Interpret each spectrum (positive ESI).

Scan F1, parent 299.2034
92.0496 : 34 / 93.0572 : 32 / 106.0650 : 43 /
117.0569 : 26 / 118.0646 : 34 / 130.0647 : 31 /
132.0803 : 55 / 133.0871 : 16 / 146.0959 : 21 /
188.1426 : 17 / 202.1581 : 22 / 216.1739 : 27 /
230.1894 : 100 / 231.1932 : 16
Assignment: Small ions: 92.0496 C6H6N+. tR 7.2 min.

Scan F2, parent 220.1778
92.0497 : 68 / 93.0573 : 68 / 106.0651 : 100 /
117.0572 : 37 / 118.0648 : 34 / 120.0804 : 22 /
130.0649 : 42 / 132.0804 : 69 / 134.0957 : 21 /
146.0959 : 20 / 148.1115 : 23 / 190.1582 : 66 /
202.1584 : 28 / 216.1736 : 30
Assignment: Unassigned. tR 6.9 min.

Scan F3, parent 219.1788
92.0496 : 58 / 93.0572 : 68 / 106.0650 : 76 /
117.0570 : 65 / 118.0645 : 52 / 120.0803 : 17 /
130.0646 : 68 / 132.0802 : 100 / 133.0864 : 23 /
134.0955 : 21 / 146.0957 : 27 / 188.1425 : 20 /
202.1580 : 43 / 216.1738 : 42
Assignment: Not annotated. tR 7.4 min.

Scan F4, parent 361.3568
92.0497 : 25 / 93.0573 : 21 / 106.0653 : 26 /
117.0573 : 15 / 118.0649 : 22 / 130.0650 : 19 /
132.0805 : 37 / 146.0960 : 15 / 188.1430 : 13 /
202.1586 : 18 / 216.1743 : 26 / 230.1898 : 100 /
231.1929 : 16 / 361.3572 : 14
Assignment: Ion formula C24H45N2+; adduct and structure open. A better scan would help confirm this. tR 7.3 min.

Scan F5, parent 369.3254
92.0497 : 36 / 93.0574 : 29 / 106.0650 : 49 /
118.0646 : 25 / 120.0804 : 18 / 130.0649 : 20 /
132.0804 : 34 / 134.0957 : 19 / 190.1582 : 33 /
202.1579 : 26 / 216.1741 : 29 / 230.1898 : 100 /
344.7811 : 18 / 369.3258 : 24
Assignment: C25H41N2+; most likely C25H40N2 as [M+H]+. No structure assigned. A better scan would help confirm this. tR 6.8 min.
Chance of each structure for C25H40N2 [M+H]+: Haliclonadiamine, C1=CC2C(CC3CCCCC32)NCCCNC2CC3CCCCC3C2C=C1: 0.06 | 1,4-bis(2-adamantyl)-1,4-diazepane, C1CN(C2C3CC4CC(C3)CC2C4)CCN(C2C3CC4CC(C3)CC2C4)C1: 0.04 | 1,3-bis(1-tricyclo[5.3.1.03,9]undecanyl)imidazolidine, C1CC2CC3CC(N4CCN(C56CC7CCCC(C5)C(C7)C6)C4)(C2)CC3C1: 0.04 | none of these: 0.86
Peak assignments: m/z 92.0497 C6H6N+ | m/z 93.0574 C6H7N+• | m/z 106.0650 C7H8N+ | m/z 118.0646 C8H8N+ | m/z 369.3258 C25H41N2+ precursor

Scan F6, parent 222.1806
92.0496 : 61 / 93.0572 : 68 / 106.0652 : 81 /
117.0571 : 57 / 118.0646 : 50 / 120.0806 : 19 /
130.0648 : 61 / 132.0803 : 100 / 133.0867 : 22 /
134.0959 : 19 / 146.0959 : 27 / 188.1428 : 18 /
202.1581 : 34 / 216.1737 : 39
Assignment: No confident match or formula. tR 7.2 min.

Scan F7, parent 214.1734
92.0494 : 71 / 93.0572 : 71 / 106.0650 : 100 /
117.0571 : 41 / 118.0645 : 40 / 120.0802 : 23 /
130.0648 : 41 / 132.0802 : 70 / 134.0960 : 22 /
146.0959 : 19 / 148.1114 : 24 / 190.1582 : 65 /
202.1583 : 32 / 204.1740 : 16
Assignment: No annotation. tR 6.9 min.

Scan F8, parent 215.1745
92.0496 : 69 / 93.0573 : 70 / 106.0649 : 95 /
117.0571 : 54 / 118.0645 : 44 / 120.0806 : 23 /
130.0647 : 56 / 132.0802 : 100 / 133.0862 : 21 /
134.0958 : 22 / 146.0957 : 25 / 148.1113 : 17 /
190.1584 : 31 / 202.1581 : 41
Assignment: Best ion formula, uncertain: C11H23N2O2+. tR 7.1 min.

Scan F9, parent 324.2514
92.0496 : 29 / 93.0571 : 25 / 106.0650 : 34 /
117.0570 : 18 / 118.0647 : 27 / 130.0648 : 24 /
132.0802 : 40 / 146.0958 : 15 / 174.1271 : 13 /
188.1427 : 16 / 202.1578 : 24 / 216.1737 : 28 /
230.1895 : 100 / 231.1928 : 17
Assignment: C19H34NO3+; most likely C19H33NO3 as [M+H]+. No structure assigned. tR 7.1 min.
Peak assignments: m/z 92.0496 C6H6N+ | m/z 93.0571 C6H7N+• | m/z 106.0650 C7H8N+ | m/z 117.0570 C8H7N+• | m/z 118.0647 C8H8N+

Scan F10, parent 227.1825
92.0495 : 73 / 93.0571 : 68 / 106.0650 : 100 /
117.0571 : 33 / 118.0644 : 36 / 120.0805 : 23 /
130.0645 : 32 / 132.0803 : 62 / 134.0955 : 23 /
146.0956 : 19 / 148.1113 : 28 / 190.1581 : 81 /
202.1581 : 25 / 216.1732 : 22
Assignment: Unassigned. tR 6.8 min.

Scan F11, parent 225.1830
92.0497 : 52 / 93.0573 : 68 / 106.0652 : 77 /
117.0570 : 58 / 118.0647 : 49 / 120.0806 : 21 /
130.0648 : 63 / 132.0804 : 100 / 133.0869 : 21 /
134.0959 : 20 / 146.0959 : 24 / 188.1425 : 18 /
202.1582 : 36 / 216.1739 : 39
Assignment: Unassigned. tR 7.3 min.

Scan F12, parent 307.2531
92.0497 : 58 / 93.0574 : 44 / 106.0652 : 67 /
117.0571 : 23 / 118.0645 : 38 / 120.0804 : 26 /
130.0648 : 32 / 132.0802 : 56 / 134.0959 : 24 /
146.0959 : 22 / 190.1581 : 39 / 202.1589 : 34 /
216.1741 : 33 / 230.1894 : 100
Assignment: Small ions: 106.0652 C7H8N+, 92.0497 C6H6N+. tR 6.8 min.

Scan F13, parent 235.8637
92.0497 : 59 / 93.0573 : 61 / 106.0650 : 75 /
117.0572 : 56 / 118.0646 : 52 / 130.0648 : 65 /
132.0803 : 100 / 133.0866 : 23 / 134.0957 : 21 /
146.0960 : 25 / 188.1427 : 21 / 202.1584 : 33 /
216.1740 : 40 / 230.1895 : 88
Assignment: No annotation. tR 7.3 min.

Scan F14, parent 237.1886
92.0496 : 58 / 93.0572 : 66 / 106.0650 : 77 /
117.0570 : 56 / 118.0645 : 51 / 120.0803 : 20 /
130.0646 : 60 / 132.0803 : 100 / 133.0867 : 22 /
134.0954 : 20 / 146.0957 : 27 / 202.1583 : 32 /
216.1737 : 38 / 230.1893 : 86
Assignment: Not annotated. tR 7.2 min.

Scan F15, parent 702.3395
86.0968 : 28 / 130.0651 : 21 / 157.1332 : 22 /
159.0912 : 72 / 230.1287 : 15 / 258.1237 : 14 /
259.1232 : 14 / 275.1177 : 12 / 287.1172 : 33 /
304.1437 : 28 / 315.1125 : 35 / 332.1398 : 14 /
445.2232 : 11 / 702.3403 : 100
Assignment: Small ions: 159.0912 C10H11N2+, 86.0968 C5H12N+. Often a marker: 159.0912 (tryptophan immonium), 86.0968 (leucine or isoleucine immonium); isomers are possible. tR 7.1 min.

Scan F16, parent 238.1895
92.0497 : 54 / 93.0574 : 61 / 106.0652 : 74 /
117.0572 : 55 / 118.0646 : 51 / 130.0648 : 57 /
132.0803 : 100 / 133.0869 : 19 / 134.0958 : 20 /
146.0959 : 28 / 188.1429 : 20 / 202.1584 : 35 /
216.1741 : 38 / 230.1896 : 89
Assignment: Small ions: 106.0652 C7H8N+. tR 7.3 min.

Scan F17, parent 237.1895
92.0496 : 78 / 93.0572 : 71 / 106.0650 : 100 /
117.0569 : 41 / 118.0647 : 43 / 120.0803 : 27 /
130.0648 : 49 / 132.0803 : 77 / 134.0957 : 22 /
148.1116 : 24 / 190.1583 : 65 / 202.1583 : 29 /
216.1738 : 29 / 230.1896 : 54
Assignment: Unknown. tR 6.8 min.

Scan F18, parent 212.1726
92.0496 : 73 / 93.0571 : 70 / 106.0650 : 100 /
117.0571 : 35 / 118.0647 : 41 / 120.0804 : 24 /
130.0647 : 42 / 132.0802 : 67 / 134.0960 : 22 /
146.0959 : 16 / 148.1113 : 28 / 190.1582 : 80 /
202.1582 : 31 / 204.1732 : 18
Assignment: Not annotated. tR 6.9 min.

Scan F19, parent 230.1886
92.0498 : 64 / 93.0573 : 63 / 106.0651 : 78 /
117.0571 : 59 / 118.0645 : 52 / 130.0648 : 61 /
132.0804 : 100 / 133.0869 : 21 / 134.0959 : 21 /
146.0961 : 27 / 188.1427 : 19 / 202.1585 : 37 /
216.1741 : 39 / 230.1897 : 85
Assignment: C16H24N+; most likely C16H23N as [M+H]+. No structure assigned. tR 7.2 min.
Peak assignments: m/z 92.0498 C6H6N+ | m/z 93.0573 C6H7N+• | m/z 106.0651 C7H8N+ | m/z 117.0571 C8H7N+• | m/z 118.0645 C8H8N+

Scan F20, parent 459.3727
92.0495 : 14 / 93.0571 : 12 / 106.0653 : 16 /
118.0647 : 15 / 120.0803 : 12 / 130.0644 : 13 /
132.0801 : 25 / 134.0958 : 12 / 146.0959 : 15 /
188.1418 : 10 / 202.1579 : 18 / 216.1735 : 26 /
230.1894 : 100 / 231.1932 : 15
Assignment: Possibly a dimer of the ion at 230.1894. Formula candidates: C32H47N2+ 0.52. Under C32H47N2+: fragments: 118.0647 C8H8N+, 106.0653 C7H8N+, 92.0495 C6H6N+. tR 7.3 min.

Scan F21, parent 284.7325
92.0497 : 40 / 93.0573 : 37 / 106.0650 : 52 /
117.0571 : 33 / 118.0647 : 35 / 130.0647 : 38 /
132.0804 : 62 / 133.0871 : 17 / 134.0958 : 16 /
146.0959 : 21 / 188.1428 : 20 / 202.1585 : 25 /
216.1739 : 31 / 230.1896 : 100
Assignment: Unknown. tR 7.1 min.

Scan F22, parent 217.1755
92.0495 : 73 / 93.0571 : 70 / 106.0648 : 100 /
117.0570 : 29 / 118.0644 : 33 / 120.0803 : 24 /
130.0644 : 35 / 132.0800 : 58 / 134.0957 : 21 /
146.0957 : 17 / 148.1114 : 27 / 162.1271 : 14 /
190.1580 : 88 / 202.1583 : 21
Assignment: No annotation. tR 6.8 min.

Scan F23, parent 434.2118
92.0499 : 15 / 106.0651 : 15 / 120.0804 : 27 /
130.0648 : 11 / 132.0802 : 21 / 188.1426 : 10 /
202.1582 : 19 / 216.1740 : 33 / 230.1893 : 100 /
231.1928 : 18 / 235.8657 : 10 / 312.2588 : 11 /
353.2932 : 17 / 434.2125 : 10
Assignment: Small ions: 106.0651 C7H8N+, 92.0499 C6H6N+. Formula candidates: C30H28NO2+ 0.43. tR 6.9 min.

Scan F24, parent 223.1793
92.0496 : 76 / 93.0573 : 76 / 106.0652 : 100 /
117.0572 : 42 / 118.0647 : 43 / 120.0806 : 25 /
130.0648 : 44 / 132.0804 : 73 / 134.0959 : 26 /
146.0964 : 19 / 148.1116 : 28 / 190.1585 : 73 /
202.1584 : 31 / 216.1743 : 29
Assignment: Small ions: 106.0652 C7H8N+, 92.0496 C6H6N+. Formula candidates: C13H23N2O+ 0.29. tR 6.9 min.

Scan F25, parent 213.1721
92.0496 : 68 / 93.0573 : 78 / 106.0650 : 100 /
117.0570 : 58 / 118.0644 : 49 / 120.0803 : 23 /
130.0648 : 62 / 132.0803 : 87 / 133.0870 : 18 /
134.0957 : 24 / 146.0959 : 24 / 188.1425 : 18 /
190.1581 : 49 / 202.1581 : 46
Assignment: Unknown. tR 7.1 min.

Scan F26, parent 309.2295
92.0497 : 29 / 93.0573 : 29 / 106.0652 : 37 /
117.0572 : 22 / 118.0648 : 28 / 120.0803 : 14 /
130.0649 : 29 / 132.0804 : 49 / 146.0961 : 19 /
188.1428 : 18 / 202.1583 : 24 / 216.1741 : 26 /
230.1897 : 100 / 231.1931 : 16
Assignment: Small ions: 118.0648 C8H8N+, 106.0652 C7H8N+, 92.0497 C6H6N+. tR 7.3 min.

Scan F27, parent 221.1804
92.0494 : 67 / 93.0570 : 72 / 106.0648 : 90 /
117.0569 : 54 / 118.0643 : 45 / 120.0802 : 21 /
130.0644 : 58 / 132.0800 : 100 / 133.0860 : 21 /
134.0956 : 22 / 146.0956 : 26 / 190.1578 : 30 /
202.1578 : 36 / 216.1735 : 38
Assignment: Unknown. tR 7.1 min.

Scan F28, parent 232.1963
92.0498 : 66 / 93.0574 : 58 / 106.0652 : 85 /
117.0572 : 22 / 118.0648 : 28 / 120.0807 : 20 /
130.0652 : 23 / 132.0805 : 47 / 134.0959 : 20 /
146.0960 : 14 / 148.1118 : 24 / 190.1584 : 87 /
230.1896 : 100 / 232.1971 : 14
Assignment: Unknown. tR 6.7 min.

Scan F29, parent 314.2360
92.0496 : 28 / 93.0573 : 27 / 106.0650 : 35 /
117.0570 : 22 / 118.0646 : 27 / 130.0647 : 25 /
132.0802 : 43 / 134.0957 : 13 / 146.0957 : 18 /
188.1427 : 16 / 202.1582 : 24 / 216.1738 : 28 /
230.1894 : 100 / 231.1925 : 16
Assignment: Small ions: 106.0650 C7H8N+, 92.0496 C6H6N+. tR 7.1 min.

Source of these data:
Organism: Lamellodysidea (sponge)
Study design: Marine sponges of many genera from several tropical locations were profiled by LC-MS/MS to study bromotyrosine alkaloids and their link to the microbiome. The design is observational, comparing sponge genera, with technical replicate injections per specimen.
Extract: dichloromethane-methanol (1:1)
Method: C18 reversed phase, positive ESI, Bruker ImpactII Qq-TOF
Setting: Solomon Islands
Material: frozen sponge tissue
Dataset: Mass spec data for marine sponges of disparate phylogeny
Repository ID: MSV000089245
